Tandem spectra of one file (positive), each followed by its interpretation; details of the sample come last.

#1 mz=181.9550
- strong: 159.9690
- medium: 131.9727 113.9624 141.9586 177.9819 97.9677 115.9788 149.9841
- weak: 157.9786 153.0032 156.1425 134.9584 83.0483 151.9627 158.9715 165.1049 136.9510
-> Likely inorganic or metal-containing ion. Confidence 0.80. RT = 0.7 min

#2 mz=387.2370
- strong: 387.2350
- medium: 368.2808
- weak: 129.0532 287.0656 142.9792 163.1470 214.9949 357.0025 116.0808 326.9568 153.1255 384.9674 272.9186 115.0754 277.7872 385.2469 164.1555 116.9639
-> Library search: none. No formula scored well. Fragments with one fitting formula: 163.1470 C12H19+, 116.0808 C4H10N3O+, 115.0754 C6H11O2+. RT = 3.9 min

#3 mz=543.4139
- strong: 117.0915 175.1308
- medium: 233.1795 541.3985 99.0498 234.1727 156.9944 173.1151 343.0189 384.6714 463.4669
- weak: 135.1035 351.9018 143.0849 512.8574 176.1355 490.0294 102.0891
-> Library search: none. No formula scored well. Fragments with one fitting formula: 143.0849 C11H11+, 117.0915 C6H13O2+. RT = 4.8 min

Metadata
Instrument: maXis
Study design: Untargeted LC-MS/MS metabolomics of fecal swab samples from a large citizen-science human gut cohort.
Run type: blank
Data set: AmericanGut3K dataset
